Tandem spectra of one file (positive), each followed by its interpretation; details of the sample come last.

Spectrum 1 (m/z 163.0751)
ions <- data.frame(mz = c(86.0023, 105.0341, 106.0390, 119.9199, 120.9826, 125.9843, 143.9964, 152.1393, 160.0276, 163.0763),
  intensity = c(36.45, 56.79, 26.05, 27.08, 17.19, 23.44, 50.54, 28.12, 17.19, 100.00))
Ion formula probably C10H11O2+. A better scan would help confirm this. Elutes at 5.5 min.

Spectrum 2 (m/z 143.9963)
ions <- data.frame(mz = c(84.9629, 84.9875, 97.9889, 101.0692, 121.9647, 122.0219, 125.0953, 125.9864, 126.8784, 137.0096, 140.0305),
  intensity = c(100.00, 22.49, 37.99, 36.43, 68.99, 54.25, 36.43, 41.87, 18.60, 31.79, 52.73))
Reads as inorganic or metal-containing ion. A better scan would help confirm this. Elutes at 5.7 min.

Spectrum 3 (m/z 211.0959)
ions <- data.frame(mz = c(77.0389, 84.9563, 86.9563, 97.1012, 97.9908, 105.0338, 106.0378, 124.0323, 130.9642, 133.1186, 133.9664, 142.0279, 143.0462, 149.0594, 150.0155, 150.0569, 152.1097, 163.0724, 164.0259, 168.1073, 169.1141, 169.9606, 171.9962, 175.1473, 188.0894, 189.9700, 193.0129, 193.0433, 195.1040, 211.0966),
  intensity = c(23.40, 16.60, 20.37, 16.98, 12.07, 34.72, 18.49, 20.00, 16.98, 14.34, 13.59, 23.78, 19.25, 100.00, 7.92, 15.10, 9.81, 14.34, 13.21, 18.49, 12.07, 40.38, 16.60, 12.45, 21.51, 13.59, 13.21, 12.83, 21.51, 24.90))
Ion formula C11H15O4+; adduct and structure open. A better scan would help confirm this. Some main peaks are unassigned, so the spectrum may be mixed. Elutes at 5.7 min.

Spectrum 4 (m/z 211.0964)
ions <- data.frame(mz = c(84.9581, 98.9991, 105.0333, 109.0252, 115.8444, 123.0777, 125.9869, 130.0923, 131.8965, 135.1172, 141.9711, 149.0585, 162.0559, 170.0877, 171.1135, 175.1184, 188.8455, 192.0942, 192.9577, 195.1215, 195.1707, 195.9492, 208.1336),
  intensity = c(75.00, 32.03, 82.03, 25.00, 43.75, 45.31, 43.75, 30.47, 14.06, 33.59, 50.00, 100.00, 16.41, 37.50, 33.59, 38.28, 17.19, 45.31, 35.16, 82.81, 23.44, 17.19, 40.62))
Ion formula probably C11H15O4+. A better scan would help confirm this. Some main peaks are unassigned, so the spectrum may be mixed. Elutes at 5.6 min.

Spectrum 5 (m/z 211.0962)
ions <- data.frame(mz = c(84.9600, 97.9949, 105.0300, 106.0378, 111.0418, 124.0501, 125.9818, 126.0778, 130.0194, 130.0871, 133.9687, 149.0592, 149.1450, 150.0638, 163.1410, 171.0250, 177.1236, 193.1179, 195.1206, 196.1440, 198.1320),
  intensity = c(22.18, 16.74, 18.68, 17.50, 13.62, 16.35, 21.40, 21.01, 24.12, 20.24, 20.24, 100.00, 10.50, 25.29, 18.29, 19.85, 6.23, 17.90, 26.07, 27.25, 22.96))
Ion formula C11H15O4+; adduct and structure open. A better scan would help confirm this. Some main peaks are unassigned, so the spectrum may be mixed. Elutes at 5.7 min.

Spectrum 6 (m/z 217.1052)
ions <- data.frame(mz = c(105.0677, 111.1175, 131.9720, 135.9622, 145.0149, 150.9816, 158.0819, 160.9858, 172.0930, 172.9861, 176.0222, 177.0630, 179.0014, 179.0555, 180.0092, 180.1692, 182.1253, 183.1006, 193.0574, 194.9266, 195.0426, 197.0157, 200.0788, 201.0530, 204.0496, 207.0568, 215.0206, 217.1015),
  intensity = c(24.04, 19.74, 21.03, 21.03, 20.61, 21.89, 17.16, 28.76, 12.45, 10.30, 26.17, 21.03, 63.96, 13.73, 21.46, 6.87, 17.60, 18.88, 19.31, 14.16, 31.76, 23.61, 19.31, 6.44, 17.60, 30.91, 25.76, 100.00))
Neutral losses: NH3 to 200.0788. Formula: undetermined. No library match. Elutes at 5.5 min.

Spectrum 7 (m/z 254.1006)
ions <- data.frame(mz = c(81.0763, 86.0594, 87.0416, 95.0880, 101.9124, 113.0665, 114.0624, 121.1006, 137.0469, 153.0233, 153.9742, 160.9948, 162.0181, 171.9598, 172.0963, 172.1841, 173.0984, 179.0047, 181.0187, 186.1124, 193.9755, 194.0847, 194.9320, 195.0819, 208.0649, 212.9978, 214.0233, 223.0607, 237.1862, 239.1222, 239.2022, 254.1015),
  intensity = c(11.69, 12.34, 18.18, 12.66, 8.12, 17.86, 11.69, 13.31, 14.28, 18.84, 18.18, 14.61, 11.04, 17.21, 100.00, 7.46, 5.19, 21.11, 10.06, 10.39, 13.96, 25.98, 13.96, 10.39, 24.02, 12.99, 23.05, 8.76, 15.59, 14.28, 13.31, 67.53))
Ion formula probably C10H17NNaO5+. A better scan would help confirm this. Some main peaks are unassigned, so the spectrum may be mixed. Elutes at 5.7 min.

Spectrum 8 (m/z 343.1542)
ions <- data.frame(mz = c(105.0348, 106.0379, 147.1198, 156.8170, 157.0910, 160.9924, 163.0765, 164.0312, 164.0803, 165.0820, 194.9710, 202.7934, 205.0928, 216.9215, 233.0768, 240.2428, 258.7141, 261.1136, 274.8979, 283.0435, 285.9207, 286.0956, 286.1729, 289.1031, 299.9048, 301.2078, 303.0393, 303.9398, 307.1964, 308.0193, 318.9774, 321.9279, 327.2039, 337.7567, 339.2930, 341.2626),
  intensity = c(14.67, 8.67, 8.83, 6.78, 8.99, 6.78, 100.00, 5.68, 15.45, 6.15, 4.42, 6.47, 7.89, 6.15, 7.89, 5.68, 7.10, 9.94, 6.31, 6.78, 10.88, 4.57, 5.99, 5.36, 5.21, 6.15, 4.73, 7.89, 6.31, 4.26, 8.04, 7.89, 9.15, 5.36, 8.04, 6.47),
  ion = c("C7H5O+", NA, NA, NA, NA, NA, "C10H11O2+", NA, NA, NA, NA, NA, NA, NA, NA, NA, NA, "C15H17O4+", NA, NA, NA, NA, NA, NA, NA, NA, NA, NA, NA, NA, NA, NA, NA, NA, NA, NA))
[M+H]+ of C20H22O5; best candidate, uncertain: Di(propylene glycol) dibenzoate, CC(COCC(C)OC(=O)c1ccccc1)OC(=O)c1ccccc1. Elutes at 5.6 min.
Chance of each structure for C20H22O5 [M+H]+: Di(propylene glycol) dibenzoate, CC(COCC(C)OC(=O)c1ccccc1)OC(=O)c1ccccc1 (0.63); 2-(2-benzoyloxypropoxy)propyl benzoate, CC(COC(=O)c1ccccc1)OCC(C)OC(=O)c1ccccc1 (0.04); other (0.33)

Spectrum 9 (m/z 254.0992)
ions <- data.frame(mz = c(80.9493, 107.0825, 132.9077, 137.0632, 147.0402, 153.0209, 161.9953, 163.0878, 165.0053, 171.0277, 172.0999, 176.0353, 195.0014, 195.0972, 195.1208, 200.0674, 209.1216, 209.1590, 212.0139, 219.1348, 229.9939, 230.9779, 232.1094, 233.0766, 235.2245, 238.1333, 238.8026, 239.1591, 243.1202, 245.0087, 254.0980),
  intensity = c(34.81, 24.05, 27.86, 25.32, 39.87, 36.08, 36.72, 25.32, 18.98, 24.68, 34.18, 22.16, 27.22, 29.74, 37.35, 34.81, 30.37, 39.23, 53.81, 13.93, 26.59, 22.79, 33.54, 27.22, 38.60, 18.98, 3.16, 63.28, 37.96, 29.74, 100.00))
Ion formula probably C10H17NNaO5+. A better scan would help confirm this. Some main peaks are unassigned, so the spectrum may be mixed. Elutes at 5.6 min.

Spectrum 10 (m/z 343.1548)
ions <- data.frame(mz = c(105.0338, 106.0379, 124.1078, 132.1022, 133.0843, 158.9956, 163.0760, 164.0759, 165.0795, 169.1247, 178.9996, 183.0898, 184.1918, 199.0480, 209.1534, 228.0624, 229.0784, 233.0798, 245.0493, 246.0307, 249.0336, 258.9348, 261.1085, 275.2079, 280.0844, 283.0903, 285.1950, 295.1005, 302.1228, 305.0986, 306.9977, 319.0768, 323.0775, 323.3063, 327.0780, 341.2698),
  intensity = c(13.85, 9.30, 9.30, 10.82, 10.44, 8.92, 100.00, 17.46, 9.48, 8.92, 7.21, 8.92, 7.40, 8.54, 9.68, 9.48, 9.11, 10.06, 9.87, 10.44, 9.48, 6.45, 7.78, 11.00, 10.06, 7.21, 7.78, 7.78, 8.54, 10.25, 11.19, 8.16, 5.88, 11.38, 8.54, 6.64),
  ion = c("C7H5O+", NA, NA, NA, NA, NA, "C10H11O2+", NA, NA, NA, NA, NA, NA, NA, NA, NA, NA, "C13H13O4+", NA, NA, NA, NA, NA, NA, NA, NA, NA, NA, NA, NA, NA, NA, NA, NA, NA, NA))
Likely Di(propylene glycol) dibenzoate, CC(COCC(C)OC(=O)c1ccccc1)OC(=O)c1ccccc1 or a close isomer (C20H22O5, [M+H]+). Elutes at 5.5 min.
Chance of each structure for C20H22O5 [M+H]+: Di(propylene glycol) dibenzoate, CC(COCC(C)OC(=O)c1ccccc1)OC(=O)c1ccccc1 (0.43); 3-(2-benzoyloxypropoxy)propyl benzoate, CC(COCCCOC(=O)c1ccccc1)OC(=O)c1ccccc1 (0.03); other (0.54)

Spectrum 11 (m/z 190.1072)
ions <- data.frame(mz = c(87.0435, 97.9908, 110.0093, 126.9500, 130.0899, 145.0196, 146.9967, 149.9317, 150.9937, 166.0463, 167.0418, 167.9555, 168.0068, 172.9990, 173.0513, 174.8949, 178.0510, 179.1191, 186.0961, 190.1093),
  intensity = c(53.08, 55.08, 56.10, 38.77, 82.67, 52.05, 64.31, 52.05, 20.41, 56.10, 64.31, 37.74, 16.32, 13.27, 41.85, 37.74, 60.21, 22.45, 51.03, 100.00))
Ion formula probably C8H16NO4+. A better scan would help confirm this. Some main peaks are unassigned, so the spectrum may be mixed. Elutes at 5.8 min.

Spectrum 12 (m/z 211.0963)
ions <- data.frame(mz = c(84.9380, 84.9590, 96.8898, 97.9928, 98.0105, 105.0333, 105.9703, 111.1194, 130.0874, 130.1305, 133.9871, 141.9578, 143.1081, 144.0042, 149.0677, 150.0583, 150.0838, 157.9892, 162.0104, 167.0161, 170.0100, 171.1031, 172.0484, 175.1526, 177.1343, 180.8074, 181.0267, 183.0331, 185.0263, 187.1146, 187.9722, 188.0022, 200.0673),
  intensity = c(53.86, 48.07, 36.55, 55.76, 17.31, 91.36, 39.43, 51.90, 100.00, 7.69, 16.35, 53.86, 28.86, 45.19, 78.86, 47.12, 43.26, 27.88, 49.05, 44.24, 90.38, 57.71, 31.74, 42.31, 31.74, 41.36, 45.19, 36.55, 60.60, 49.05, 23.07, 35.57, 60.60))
Ion formula probably C11H15O4+. A better scan would help confirm this. Some main peaks are unassigned, so the spectrum may be mixed. Elutes at 5.8 min.

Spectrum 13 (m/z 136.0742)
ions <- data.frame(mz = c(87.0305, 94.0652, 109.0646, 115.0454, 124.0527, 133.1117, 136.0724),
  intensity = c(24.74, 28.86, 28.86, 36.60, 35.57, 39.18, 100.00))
Ion formula probably C6H11NNaO+. Another ion of the same compound would help confirm this. Some main peaks are unassigned, so the spectrum may be mixed. Elutes at 5.7 min.

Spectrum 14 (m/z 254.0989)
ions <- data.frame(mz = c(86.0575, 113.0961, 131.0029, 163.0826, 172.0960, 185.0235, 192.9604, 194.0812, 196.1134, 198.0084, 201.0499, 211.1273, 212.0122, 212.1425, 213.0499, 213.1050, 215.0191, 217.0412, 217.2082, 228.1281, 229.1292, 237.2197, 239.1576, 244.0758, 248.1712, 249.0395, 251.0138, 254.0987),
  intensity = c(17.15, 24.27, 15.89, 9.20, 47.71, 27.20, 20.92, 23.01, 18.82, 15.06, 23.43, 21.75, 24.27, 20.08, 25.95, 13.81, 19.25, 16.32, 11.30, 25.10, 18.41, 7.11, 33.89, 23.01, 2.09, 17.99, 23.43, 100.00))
Ion formula probably C10H17NNaO5+. A better scan would help confirm this. Some main peaks are unassigned, so the spectrum may be mixed. Elutes at 5.7 min.

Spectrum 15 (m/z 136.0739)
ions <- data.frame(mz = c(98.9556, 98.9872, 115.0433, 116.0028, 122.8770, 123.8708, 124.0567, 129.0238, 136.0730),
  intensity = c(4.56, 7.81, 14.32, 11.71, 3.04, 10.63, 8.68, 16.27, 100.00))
Ion formula probably C6H11NNaO+. Another ion of the same compound would help confirm this. Elutes at 5.7 min.

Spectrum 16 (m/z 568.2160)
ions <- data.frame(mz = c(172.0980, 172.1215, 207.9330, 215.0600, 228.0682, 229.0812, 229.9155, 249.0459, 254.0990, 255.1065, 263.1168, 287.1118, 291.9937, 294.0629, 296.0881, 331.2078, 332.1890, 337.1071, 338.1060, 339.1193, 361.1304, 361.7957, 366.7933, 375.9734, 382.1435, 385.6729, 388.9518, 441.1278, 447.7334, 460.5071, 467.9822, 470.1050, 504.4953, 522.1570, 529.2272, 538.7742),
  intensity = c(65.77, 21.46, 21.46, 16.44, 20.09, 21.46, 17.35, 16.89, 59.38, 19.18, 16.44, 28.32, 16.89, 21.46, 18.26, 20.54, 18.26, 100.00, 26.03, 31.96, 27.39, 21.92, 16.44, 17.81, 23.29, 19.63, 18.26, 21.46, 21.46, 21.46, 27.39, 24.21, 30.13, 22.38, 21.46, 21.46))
Ranked ion formulas (unconfirmed): C28H35NNaO10+ (69% of fragment height). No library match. Elutes at 5.7 min.

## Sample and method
Source: Homo sapiens
Acquired on: maXis (Bruker Daltonics maXis series)
Preparation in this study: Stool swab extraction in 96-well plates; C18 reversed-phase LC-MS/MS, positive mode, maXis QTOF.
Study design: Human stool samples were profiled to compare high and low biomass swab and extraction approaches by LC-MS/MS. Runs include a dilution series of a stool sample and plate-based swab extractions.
This injection: material: human stool
Study: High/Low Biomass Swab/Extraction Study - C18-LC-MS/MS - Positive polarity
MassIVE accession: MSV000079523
